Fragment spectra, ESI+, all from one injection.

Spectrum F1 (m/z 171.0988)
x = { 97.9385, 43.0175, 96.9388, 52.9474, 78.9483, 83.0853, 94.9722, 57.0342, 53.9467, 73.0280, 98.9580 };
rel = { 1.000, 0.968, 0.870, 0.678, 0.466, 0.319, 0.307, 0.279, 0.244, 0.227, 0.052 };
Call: Formula: undetermined. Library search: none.

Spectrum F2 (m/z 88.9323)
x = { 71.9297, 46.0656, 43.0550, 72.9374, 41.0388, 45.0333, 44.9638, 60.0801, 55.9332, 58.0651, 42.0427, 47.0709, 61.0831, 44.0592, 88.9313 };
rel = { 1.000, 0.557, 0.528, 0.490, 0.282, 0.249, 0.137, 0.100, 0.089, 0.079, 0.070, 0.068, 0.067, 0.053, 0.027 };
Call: Reads as iron adduct ion (FeHO2+). Estimated probability 0.97.

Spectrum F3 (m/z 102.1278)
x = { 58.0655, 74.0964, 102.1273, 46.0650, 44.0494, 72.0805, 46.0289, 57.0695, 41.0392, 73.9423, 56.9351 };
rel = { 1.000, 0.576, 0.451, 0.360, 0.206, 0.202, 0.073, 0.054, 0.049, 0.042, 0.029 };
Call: Likely Triethylamine, CCN(CC)CC (C6H15N, [M+H]+). Estimated probability 0.80.
Peak assignments: 102.1273: C6H16N+ (precursor); 74.0964: C4H12N+ (C2H4 lost); 72.0805: C4H10N+ (C2H6 lost); 58.0655: C3H8N+ (C3H8 lost); 57.0695: C4H9+ (C2H7N lost); 46.0650: C2H8N+ (C4H8 lost); 44.0494: C2H6N+ (C4H10 lost); 41.0392: C3H5+ (C3H11N lost)
Ranked candidates for C6H15N [M+H]+: Triethylamine, CCN(CC)CC, p=0.80; something else, p=0.20

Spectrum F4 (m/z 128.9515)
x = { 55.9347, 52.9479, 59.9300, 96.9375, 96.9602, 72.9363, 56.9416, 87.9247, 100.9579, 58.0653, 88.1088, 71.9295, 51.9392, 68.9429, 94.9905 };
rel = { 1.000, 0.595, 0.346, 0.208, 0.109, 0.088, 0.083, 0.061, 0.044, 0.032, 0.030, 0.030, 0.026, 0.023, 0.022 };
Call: Likely inorganic or metal-containing ion. Estimated probability 0.80.

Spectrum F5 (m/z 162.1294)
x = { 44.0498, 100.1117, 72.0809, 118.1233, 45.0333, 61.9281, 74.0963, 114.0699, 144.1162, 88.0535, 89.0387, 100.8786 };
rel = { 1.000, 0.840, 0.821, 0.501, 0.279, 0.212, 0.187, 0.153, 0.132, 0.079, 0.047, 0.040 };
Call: By mass alone: 100.1117 C6H14N+, 74.0963 C4H12N+, 72.0809 C4H10N+, 44.0498 C2H6N+. Formula: undetermined. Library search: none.

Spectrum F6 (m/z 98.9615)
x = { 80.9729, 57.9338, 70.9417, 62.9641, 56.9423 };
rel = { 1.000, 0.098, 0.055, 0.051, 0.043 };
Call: Likely inorganic or metal-containing ion. Estimated probability 0.80.

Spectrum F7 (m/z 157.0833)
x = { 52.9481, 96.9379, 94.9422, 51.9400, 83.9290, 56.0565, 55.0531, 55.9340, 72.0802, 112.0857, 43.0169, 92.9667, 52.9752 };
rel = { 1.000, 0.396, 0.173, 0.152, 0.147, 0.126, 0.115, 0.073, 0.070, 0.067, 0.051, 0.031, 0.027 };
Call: Likely inorganic or metal-containing ion. Estimated probability 0.80.

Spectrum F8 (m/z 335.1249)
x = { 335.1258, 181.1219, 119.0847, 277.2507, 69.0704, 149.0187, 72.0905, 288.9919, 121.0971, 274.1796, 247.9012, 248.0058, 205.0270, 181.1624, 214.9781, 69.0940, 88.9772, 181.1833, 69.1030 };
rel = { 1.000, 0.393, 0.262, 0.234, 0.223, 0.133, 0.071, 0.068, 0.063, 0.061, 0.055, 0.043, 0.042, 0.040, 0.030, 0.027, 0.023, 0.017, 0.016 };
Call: Tentative composition C19H20NaO4+. Estimated probability 0.60.
Peak assignments: 335.1258: C19H20NaO4+ (precursor); 181.1219: C11H17O2+ (C8H3NaO2 lost); 119.0847: C9H11+; 69.0704: C5H9+

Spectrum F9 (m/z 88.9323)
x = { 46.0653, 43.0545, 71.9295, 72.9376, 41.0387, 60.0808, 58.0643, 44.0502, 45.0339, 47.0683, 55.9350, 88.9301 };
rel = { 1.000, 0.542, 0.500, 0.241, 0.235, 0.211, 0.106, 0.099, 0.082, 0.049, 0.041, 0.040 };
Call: Reads as iron adduct ion (FeHO2+). Estimated probability 0.97.

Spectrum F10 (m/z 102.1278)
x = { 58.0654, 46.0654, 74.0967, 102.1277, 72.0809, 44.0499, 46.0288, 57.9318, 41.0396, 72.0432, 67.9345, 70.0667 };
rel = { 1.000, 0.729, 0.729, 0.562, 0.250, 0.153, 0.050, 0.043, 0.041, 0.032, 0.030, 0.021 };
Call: Likely Triethylamine, CCN(CC)CC (C6H15N, [M+H]+). Estimated probability 0.80.
Peak assignments: 102.1277: C6H16N+ (precursor); 74.0967: C4H12N+ (C2H4 lost); 72.0809: C4H10N+ (C2H6 lost); 58.0654: C3H8N+ (C3H8 lost); 46.0654: C2H8N+ (C4H8 lost); 44.0499: C2H6N+ (C4H10 lost)
Ranked candidates for C6H15N [M+H]+: Triethylamine, CCN(CC)CC, p=0.80; something else, p=0.20

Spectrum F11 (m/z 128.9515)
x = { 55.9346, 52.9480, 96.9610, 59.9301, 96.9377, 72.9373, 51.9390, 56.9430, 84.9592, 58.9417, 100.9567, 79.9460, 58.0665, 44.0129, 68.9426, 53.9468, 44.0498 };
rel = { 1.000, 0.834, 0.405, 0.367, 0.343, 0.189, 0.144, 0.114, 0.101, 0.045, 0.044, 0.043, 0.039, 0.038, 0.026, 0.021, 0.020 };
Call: Likely inorganic or metal-containing ion. Estimated probability 0.80.

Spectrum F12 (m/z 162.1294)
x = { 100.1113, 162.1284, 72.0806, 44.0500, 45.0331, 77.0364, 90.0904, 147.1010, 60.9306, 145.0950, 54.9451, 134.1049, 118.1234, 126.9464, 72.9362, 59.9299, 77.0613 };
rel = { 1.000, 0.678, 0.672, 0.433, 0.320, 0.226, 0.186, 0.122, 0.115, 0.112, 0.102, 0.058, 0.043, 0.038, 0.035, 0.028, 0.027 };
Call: By mass alone: 100.1113 C6H14N+, 72.0806 C4H10N+, 44.0500 C2H6N+. Formula: undetermined. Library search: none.

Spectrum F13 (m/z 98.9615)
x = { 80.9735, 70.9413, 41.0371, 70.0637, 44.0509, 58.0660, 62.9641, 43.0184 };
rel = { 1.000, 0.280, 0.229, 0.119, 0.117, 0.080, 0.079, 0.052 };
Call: Likely inorganic or metal-containing ion. Estimated probability 0.80.

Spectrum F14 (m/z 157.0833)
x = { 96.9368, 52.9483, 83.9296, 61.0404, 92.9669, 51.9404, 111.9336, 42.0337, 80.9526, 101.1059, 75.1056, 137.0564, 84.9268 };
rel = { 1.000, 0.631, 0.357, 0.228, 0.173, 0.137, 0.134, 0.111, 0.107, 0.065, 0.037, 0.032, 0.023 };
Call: Likely inorganic or metal-containing ion. Estimated probability 0.80.

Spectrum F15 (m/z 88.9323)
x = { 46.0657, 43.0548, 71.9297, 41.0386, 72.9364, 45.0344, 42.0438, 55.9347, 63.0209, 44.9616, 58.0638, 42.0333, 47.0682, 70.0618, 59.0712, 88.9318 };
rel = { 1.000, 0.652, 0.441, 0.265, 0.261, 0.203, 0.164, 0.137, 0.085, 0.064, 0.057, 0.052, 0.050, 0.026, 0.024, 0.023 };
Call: Reads as iron adduct ion (FeHO2+). Estimated probability 0.97.

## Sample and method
Organism: Homo sapiens
Acquired on: 6545 Q-TOF LC/MS
Data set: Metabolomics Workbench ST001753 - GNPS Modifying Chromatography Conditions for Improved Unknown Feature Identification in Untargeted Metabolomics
